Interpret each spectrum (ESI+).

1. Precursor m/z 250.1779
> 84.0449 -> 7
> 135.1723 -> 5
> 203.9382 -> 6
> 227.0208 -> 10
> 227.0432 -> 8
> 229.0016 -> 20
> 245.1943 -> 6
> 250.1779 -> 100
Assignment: Composition C13H25NNaO2+; not identified further. Another ion of the same compound would help confirm this. Elutes at 557 s.

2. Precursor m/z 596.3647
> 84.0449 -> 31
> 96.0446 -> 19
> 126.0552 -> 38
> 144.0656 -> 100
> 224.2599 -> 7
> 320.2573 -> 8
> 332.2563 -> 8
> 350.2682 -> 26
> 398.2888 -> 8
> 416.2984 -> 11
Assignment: Fragments with one fitting formula: 144.0656 C6H10NO3+, 126.0552 C6H8NO2+, 96.0446 C5H6NO+, 84.0449 C4H6NO+. Commonly read as 84.0449 (glutamate or glutamine fragment), though other structures fit. Formula: undetermined. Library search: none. Elutes at 611 s.

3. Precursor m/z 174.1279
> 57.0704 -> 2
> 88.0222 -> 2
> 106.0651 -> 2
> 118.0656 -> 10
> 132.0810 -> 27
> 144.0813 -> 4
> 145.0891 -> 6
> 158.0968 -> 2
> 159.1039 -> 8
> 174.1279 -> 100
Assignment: Likely 2,2,4-Trimethyl-1,2-dihydroquinoline, CC1=CC(C)(C)Nc2ccccc21 (C12H15N, [M+H]+). Likely class: Quinolines and derivatives. Confidence 0.86. Elutes at 622 s.
Structure candidates for C12H15N [M+H]+, most likely first: 2,2,4-Trimethyl-1,2-dihydroquinoline, CC1=CC(C)(C)Nc2ccccc21 86%; other 14%
Peaks: 174.1279: precursor; 159.1039: C11H13N+•; 158.0968: C11H12N+; 145.0891: C10H11N+•; 144.0813: C10H10N+; 132.0810: C9H10N+; 118.0656: C8H8N+; 106.0651: C7H8N+; 57.0704: C4H9+

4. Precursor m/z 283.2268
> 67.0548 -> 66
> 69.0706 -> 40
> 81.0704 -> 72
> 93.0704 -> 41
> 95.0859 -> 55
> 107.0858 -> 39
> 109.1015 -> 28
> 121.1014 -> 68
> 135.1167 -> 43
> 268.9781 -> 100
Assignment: Composition C17H31O3+; not identified further. Confidence 0.92. Elutes at 644 s.
Peaks: 135.1167: C10H15+; 121.1014: C9H13+; 109.1015: C8H13+; 107.0858: C8H11+; 95.0859: C7H11+; 93.0704: C7H9+; 81.0704: C6H9+; 69.0706: C5H9+; 67.0548: C5H7+

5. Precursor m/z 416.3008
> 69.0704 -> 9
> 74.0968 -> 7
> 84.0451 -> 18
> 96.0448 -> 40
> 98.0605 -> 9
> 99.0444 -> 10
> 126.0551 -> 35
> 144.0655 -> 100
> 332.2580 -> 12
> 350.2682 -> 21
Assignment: Tentative composition C22H42NO6+. Confidence 0.66. Elutes at 649 s.
Peaks: 144.0655: C6H10NO3+; 126.0551: C6H8NO2+; 99.0444: C5H7O2+; 98.0605: C5H8NO+; 96.0448: C5H6NO+; 84.0451: C4H6NO+; 74.0968: C4H12N+; 69.0704: C5H9+

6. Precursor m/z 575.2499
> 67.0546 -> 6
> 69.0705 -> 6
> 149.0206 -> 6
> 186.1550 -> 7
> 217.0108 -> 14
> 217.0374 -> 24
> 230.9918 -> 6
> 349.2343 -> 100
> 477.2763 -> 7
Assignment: Fragments with one fitting formula: 69.0705 C5H9+, 67.0546 C5H7+. Formula: undetermined. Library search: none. Elutes at 654 s.

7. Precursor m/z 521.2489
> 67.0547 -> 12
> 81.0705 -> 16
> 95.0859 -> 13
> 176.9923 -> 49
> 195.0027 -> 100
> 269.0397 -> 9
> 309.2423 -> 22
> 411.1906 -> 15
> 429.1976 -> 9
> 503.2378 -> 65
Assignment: Tentative composition C22H43NaO10P+. Elutes at 661 s.
Peaks: 195.0027: C3H9NaO6P+; 176.9923: C3H7NaO5P+; 95.0859: C7H11+; 81.0705: C6H9+; 67.0547: C5H7+

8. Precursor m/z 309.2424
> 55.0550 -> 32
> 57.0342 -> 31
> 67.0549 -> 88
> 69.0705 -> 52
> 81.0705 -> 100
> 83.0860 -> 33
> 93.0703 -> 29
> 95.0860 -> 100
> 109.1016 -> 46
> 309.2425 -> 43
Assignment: A weak lead: MG 16:2, C19H34O4, [M+H-H2O]+. Confidence 0.58. Elutes at 661 s.
Peaks: 309.2425: precursor; 109.1016: C8H13+; 95.0860: C7H11+; 93.0703: C7H9+; 83.0860: C6H11+; 81.0705: C6H9+; 69.0705: C5H9+; 67.0549: C5H7+; 57.0342: C3H5O+; 55.0550: C4H7+

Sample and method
Sample origin: Synechococcus elongatus PCC 6301
Mass spectrometer: Q Exactive HF
Sample: setting: shaking flask culture; material: cell pellet; extract: 80% methanol
Data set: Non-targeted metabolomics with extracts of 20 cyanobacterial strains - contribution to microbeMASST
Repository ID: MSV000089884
